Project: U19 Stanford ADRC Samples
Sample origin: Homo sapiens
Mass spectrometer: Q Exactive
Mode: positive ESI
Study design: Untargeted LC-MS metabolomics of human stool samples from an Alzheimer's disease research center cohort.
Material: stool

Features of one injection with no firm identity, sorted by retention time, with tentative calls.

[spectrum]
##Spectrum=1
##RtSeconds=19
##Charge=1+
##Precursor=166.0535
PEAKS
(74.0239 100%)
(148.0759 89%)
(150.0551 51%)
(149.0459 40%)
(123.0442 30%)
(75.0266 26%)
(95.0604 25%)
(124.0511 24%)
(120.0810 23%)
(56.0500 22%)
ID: The ion is C5H12NO3S+. A better scan would help confirm this.

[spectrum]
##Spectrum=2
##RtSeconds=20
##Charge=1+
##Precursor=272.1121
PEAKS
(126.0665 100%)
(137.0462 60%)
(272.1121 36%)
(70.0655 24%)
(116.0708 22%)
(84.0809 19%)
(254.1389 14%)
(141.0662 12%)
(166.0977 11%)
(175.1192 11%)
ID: Best ion formula, uncertain: C10H19NNaO6+. This ion alone may not settle the call.

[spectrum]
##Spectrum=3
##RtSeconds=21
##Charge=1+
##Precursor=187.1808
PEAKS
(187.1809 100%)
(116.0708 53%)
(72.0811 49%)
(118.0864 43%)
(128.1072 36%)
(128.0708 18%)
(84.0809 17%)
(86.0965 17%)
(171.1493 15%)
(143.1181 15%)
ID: Best ion formula, uncertain: C10H23N2O+. The call may need more than this one scan.
Assigned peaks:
m/z 72.0811 C4H10N+ (C6H13NO lost)
m/z 84.0809 C5H10N+ (C5H13NO lost)
m/z 86.0965 C5H12N+ (C5H11NO lost)
m/z 128.1072 C7H14NO+ (C3H9N lost)
m/z 143.1181 C7H15N2O+ (C3H8 lost)
m/z 171.1493 C9H19N2O+ (CH4 lost)
m/z 187.1809 precursor
Structure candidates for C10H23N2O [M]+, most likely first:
5-acetamidopentyl(trimethyl)azanium, CC(=O)NCCCCC[N+](C)(C)C (0.17)
something else (0.83)

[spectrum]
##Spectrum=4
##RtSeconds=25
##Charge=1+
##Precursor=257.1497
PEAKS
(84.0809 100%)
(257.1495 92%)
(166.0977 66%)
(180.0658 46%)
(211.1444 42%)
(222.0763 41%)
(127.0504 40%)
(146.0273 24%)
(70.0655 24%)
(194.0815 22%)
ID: Best ion formula, uncertain: C12H21N2O4+. Likely class: Carboxylic acids and derivatives.
Assigned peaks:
m/z 70.0655 C4H8N+ (C8H13NO4 lost)
m/z 84.0809 C5H10N+ (C7H11NO4 lost)
m/z 127.0504 C5H7N2O2+ (C7H14O2 lost)
m/z 180.0658 C9H10NO3+ (C3H11NO lost)
m/z 194.0815 C10H12NO3+ (C2H9NO lost)
m/z 211.1444 C11H19N2O2+ (CH2O2 lost)
m/z 257.1495 precursor

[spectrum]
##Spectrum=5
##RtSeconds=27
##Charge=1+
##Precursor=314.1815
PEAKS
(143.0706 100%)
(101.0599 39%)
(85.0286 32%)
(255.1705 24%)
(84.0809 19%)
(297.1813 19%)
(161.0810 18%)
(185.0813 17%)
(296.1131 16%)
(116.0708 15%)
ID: C12H28NO8+; most likely C12H24O8 as [M+NH4]+. No structure assigned.
Assigned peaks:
m/z 85.0286 C4H5O2+
m/z 101.0599 C5H9O2+
m/z 143.0706 C7H11O3+ (C5H17NO5 lost)
m/z 161.0810 C7H13O4+ (C5H15NO4 lost)
m/z 185.0813 C9H13O4+ (C3H15NO4 lost)

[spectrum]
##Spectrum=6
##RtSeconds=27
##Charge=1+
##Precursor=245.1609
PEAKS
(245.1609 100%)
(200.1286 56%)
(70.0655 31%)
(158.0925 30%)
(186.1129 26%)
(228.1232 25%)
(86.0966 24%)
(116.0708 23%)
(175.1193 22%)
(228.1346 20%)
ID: [M+H]+ of C10H20N4O3; a weak lead is C4:0 N-Acyl Arginine, CCCC(=O)NC(CCCNC(=N)N)C(=O)O or something close to it. This structure is predicted, not taken from a compound database. Likely class: Carboxylic acids and derivatives.
Assigned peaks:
m/z 70.0655 C4H8N+ (C6H13N3O3 lost)
m/z 86.0966 C5H12N+ (C5H9N3O3 lost)
m/z 116.0708 C5H10NO2+ (C5H11N3O lost)
m/z 158.0925 C6H12N3O2+ (C4H9NO lost)
m/z 175.1193 C6H15N4O2+ (C4H6O lost)
m/z 186.1129 C9H16NO3+ (CH5N3 lost)
m/z 228.1346 C10H18N3O3+ (NH3 lost)
m/z 245.1609 precursor
Structure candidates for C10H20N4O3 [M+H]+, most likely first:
C4:0 N-Acyl Arginine, CCCC(=O)NC(CCCNC(=N)N)C(=O)O (in silico) (0.75)
something else (0.25)

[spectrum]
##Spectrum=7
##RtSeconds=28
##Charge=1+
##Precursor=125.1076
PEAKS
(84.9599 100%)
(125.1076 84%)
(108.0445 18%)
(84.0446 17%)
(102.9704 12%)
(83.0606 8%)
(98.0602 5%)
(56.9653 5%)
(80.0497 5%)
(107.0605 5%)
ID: Best ion formula, uncertain: C7H13N2+. Much of the strong signal is not assigned to this ion.

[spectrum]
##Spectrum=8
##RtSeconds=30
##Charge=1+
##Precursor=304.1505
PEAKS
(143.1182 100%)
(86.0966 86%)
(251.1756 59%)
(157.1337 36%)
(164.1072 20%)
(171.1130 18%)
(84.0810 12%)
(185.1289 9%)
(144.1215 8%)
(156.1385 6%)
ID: C12H22N3O6+; most likely C12H21N3O6 as [M+H]+. No structure assigned. A better scan would help confirm this.
Assigned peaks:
m/z 84.0810 C5H10N+
m/z 86.0966 C5H12N+
m/z 143.1182 C7H15N2O+ (C5H7NO5 lost)
m/z 156.1385 C9H18NO+ (C3H4N2O5 lost)
m/z 157.1337 C8H17N2O+ (C4H5NO5 lost)
m/z 164.1072 C10H14NO+ (C2H8N2O5 lost)
m/z 171.1130 C8H15N2O2+ (C4H7NO4 lost)
m/z 185.1289 C9H17N2O2+ (C3H5NO4 lost)
Structure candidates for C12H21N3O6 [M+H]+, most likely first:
Gly-Ile-Asp, CCC(C)C(NC(=O)CN)C(=O)NC(CC(=O)O)C(=O)O (0.08)
Gly-Leu-Asp, CC(C)CC(NC(=O)CN)C(=O)NC(CC(=O)O)C(=O)O (0.04)
something else (0.88)

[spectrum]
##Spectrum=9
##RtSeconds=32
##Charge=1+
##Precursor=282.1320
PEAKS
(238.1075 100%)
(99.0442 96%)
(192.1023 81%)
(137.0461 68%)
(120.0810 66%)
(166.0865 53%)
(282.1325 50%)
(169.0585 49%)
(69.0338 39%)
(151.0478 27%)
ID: Best ion formula, uncertain: C12H21NNaO5+. This ion alone may not settle the call.
Assigned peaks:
m/z 69.0338 C4H5O+
m/z 99.0442 C5H7O2+ (C7H14NNaO3 lost)
m/z 120.0810 C8H10N+ (C4H11NaO5 lost)
m/z 166.0865 C9H12NO2+ (C3H9NaO3 lost)
m/z 192.1023 C11H14NO2+ (CH7NaO3 lost)
m/z 282.1325 precursor

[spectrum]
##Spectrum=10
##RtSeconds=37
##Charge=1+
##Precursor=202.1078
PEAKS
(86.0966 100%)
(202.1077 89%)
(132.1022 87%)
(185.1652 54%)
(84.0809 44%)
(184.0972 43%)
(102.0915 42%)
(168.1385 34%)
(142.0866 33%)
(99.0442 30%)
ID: The ion is C9H16NO4+.
Assigned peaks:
m/z 84.0809 C5H10N+ (C4H6O4 lost)
m/z 86.0966 C5H12N+ (C4H4O4 lost)
m/z 99.0442 C5H7O2+ (C4H9NO2 lost)
m/z 102.0915 C5H12NO+ (C4H4O3 lost)
m/z 132.1022 C6H14NO2+ (C3H2O2 lost)
m/z 142.0866 C7H12NO2+ (C2H4O2 lost)
m/z 184.0972 C9H14NO3+ (H2O lost)
m/z 202.1077 precursor
Structure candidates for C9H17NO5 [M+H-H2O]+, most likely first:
pantothenic acid, CC(C)(CO)C(O)C(=O)NCCC(=O)O (0.30)
something else (0.70)

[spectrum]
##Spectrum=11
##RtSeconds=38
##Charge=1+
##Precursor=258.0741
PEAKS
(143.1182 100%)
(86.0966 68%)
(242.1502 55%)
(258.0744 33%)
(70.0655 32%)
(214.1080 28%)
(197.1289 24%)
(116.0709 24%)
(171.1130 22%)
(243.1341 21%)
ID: The ion is C12H13NNaO4+. This ion alone may not settle the call.

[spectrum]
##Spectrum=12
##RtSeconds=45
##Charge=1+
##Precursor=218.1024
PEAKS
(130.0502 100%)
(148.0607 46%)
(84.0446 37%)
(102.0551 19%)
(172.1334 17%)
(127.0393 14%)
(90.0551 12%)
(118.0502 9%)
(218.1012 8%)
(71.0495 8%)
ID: [M+H]+ of C9H15NO5; best candidate, uncertain: 2-(butanoylamino)pentanedioic acid, CCCC(=O)NC(CCC(=O)O)C(=O)O.
Assigned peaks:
m/z 71.0495 C4H7O+ (C5H9NO4 lost)
m/z 84.0446 C4H6NO+ (C5H10O4 lost)
m/z 90.0551 C3H8NO2+ (C6H8O3 lost)
m/z 102.0551 C4H8NO2+ (C5H8O3 lost)
m/z 118.0502 C4H8NO3+ (C5H8O2 lost)
m/z 127.0393 C6H7O3+ (C3H9NO2 lost)
m/z 130.0502 C5H8NO3+ (C4H8O2 lost)
m/z 148.0607 C5H10NO4+ (C4H6O lost)
m/z 218.1012 precursor
Structure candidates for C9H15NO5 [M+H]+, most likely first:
2-(butanoylamino)pentanedioic acid, CCCC(=O)NC(CCC(=O)O)C(=O)O (0.65)
something else (0.35)

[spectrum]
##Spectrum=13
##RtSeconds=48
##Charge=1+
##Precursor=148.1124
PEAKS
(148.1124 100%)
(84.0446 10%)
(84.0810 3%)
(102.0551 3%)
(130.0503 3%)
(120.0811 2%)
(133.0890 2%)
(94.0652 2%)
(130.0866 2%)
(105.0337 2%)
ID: The ion is C10H14N+. May be an in-source fragment.

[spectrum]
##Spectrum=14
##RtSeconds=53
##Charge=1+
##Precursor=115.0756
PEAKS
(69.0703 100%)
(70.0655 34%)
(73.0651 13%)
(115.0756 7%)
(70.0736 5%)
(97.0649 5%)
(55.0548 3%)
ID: Losses from the precursor: C2H2O to 73.0651, CH2O2 to 69.0703. Small ions: 97.0649 C6H9O+, 73.0651 C4H9O+, 70.0655 C4H8N+, 69.0703 C5H9+. Often a marker: 70.0655 (proline immonium); isomers are possible. No formula scored well. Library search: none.

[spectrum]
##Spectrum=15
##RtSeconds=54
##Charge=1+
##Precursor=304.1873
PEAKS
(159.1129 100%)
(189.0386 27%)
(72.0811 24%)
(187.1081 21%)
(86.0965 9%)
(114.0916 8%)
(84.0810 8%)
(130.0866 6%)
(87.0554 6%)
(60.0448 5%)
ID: [M+H]+ of C13H25N3O5; a weak lead is Ser-Val-Val, CC(C)C(NC(=O)C(NC(=O)C(N)CO)C(C)C)C(=O)O or something close to it.
Assigned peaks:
m/z 60.0448 C2H6NO+
m/z 72.0811 C4H10N+
m/z 84.0810 C5H10N+
m/z 86.0965 C5H12N+
m/z 87.0554 C3H7N2O+
m/z 114.0916 C6H12NO+ (C7H14N2O4 lost)
m/z 130.0866 C6H12NO2+ (C7H14N2O3 lost)
m/z 159.1129 C7H15N2O2+ (C6H11NO3 lost)
m/z 187.1081 C8H15N2O3+ (C5H11NO2 lost)
Structure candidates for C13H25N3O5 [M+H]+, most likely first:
Ser-Val-Val, CC(C)C(NC(=O)C(NC(=O)C(N)CO)C(C)C)C(=O)O (0.62)
Val-Ser-Val, CC(C)C(N)C(=O)NC(CO)C(=O)NC(C(=O)O)C(C)C (0.03)
something else (0.35)

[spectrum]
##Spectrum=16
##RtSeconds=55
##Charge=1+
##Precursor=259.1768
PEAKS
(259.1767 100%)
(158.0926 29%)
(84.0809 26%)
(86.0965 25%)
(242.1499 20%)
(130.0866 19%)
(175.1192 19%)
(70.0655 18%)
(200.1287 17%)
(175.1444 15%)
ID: [M+H]+ of C11H22N4O3; a weak lead is Arg-C5:0, CCCCC(=O)NC(CCCNC(=N)N)C(=O)O or something close to it. This structure is predicted, not taken from a compound database. Likely class: Carboxylic acids and derivatives.
Assigned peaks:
m/z 70.0655 C4H8N+ (C7H15N3O3 lost)
m/z 84.0809 C5H10N+ (C6H13N3O3 lost)
m/z 86.0965 C5H12N+ (C6H11N3O3 lost)
m/z 130.0866 C6H12NO2+ (C5H11N3O lost)
m/z 158.0926 C6H12N3O2+ (C5H11NO lost)
m/z 175.1192 C6H15N4O2+ (C5H8O lost)
m/z 175.1444 C8H19N2O2+ (C3H4N2O lost)
m/z 200.1287 C10H18NO3+ (CH5N3 lost)
m/z 242.1499 C11H20N3O3+ (NH3 lost)
m/z 259.1767 precursor
Structure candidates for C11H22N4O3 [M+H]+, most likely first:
Arg-C5:0, CCCCC(=O)NC(CCCNC(=N)N)C(=O)O (in silico) (0.52)
CC(C)CC(=O)NC(CCCNC(=N)N)C(=O)O (in silico) (0.04)
something else (0.44)

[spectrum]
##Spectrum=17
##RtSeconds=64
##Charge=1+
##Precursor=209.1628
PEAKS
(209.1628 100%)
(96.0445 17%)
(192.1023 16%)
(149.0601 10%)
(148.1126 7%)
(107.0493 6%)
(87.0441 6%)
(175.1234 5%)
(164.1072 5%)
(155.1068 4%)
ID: The ion is C10H22N2NaO+. This ion alone may not settle the call.

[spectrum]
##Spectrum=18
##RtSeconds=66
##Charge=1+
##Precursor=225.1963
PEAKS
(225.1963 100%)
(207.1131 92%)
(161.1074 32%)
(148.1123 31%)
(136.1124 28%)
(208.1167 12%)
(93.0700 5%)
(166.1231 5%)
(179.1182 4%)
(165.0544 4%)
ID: Best ion formula, uncertain: C13H25N2O+.

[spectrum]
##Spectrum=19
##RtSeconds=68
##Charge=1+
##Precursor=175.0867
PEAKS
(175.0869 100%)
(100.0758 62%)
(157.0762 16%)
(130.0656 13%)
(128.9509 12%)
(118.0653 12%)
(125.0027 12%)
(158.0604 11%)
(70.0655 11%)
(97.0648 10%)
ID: C10H11N2O+; most likely C10H10N2O as [M+H]+. No structure assigned.

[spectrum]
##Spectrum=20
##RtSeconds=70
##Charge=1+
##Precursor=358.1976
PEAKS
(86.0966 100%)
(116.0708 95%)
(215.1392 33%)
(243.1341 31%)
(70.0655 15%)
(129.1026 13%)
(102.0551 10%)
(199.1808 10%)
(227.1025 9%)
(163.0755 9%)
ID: [M+H]+ of C16H27N3O6; a weak lead is Ile-Glu-Pro, CCC(C)C(N)C(=O)NC(CCC(=O)O)C(=O)N1CCCC1C(=O)O or something close to it.
Assigned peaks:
m/z 70.0655 C4H8N+
m/z 86.0966 C5H12N+
m/z 102.0551 C4H8NO2+
m/z 116.0708 C5H10NO2+
m/z 129.1026 C6H13N2O+
m/z 163.0755 C10H11O2+ (C6H17N3O4 lost)
m/z 199.1808 C11H23N2O+ (C5H5NO5 lost)
m/z 215.1392 C10H19N2O3+ (C6H9NO3 lost)
m/z 227.1025 C10H15N2O4+ (C6H13NO2 lost)
m/z 243.1341 C11H19N2O4+ (C5H9NO2 lost)
Structure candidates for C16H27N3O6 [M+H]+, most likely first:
Ile-Glu-Pro, CCC(C)C(N)C(=O)NC(CCC(=O)O)C(=O)N1CCCC1C(=O)O (0.26)
Leu-Glu-Pro, CC(C)CC(N)C(=O)NC(CCC(=O)O)C(=O)N1CCCC1C(=O)O (0.08)
something else (0.66)

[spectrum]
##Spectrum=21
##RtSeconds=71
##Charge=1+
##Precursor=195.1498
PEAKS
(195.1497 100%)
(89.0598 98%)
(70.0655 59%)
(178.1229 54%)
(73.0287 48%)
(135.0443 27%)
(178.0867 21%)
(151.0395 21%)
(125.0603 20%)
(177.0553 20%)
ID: Best ion formula, uncertain: C11H19N2O+. The call may need more than this one scan.

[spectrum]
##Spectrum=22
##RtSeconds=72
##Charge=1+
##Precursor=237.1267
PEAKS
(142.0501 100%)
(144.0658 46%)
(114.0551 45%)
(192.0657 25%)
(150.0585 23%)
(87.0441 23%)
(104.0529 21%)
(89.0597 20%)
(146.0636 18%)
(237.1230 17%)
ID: Losses from the precursor: C3H9NO2 to 146.0636. Small ions: 89.0597 C4H9O2+, 87.0441 C4H7O2+. Often a marker: 89.0597 (polyethylene glycol unit); isomers are possible. Tentative formulas, best first: C9H21N2O3S+ 0.27. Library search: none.

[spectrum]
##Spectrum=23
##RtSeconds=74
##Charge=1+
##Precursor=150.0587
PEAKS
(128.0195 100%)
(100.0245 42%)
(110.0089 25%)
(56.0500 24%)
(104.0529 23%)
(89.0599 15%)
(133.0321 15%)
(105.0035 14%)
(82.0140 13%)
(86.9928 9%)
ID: The ion is C5H12NO2S+. May be an in-source fragment. Much of the strong signal is not assigned to this ion.

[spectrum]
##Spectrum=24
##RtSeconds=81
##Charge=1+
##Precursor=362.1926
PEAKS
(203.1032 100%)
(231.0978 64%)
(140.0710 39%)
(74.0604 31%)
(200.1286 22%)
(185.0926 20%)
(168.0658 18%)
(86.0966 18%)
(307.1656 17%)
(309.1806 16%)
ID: [M+H]+ of C15H27N3O7; a weak lead is Thr-Glu-Ile, CCC(C)C(NC(=O)C(CCC(=O)O)NC(=O)C(N)C(C)O)C(=O)O or something close to it.
Assigned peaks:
m/z 74.0604 C3H8NO+
m/z 86.0966 C5H12N+
m/z 140.0710 C7H10NO2+
m/z 168.0658 C8H10NO3+ (C7H18N2O4 lost)
m/z 185.0926 C8H13N2O3+ (C7H15NO4 lost)
m/z 200.1286 C10H18NO3+ (C5H10N2O4 lost)
m/z 203.1032 C8H15N2O4+ (C7H13NO3 lost)
m/z 231.0978 C9H15N2O5+ (C6H13NO2 lost)
Structure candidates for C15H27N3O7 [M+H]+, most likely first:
Thr-Glu-Leu, CC(C)CC(NC(=O)C(CCC(=O)O)NC(=O)C(N)C(C)O)C(=O)O (0.25)
Thr-Glu-Ile, CCC(C)C(NC(=O)C(CCC(=O)O)NC(=O)C(N)C(C)O)C(=O)O (0.09)
something else (0.66)

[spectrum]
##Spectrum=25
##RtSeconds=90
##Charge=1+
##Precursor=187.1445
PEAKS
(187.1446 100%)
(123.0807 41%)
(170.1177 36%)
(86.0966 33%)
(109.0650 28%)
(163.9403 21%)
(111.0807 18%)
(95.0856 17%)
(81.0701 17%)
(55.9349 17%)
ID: C9H19N2O2+; most likely C9H18N2O2 as [M+H]+. No structure assigned.
Assigned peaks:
m/z 81.0701 C6H9+ (C3H10N2O2 lost)
m/z 86.0966 C5H12N+ (C4H7NO2 lost)
m/z 95.0856 C7H11+ (C2H8N2O2 lost)
m/z 109.0650 C7H9O+ (C2H10N2O lost)
m/z 111.0807 C7H11O+ (C2H8N2O lost)
m/z 123.0807 C8H11O+ (CH8N2O lost)
m/z 170.1177 C9H16NO2+ (NH3 lost)
m/z 187.1446 precursor

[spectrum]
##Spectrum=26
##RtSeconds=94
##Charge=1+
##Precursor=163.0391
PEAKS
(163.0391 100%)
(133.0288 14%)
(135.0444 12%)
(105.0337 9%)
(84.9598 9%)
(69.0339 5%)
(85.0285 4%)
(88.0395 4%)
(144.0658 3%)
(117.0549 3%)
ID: C9H7O3+; most likely C9H6O3 as [M+H]+. No structure assigned.

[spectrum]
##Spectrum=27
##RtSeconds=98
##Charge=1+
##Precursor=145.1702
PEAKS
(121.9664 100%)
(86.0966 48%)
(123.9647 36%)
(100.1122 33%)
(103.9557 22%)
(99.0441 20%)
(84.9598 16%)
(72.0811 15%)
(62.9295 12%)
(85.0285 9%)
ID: C8H21N2+; most likely C8H20N2 as [M+H]+. No structure assigned. Much of the strong signal is not assigned to this ion.

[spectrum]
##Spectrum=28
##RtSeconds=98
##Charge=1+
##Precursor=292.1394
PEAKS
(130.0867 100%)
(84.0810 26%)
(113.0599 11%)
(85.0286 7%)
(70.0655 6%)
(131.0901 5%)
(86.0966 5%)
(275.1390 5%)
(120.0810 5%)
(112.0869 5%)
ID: C12H22NO7+; most likely C12H21NO7 as [M+H]+. No structure assigned.
Assigned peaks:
m/z 70.0655 C4H8N+
m/z 84.0810 C5H10N+
m/z 85.0286 C4H5O2+
m/z 86.0966 C5H12N+
m/z 113.0599 C6H9O2+ (C6H13NO5 lost)
m/z 120.0810 C8H10N+ (C4H12O7 lost)
m/z 130.0867 C6H12NO2+ (C6H10O5 lost)

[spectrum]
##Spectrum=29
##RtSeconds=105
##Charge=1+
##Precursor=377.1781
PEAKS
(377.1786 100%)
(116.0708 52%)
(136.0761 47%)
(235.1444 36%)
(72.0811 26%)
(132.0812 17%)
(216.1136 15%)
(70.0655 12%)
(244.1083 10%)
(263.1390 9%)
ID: Small ions: 136.0761 C8H10NO+, 132.0812 C9H10N+, 116.0708 C5H10NO2+, 72.0811 C4H10N+, 70.0655 C4H8N+. Often a marker: 136.0761 (tyrosine immonium), 70.0655 (proline immonium); isomers are possible. No formula scored well. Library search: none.

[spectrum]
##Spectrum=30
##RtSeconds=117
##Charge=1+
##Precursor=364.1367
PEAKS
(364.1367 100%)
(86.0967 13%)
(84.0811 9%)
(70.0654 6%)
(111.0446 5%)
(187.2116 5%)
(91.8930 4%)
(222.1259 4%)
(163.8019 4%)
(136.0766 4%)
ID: Small ions: 136.0766 C8H10NO+, 111.0446 C6H7O2+, 86.0967 C5H12N+, 84.0811 C5H10N+, 70.0654 C4H8N+. Often a marker: 136.0766 (tyrosine immonium), 86.0967 (leucine or isoleucine immonium), 84.0811 (lysine or pipecolate immonium); isomers are possible. No formula scored well. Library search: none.
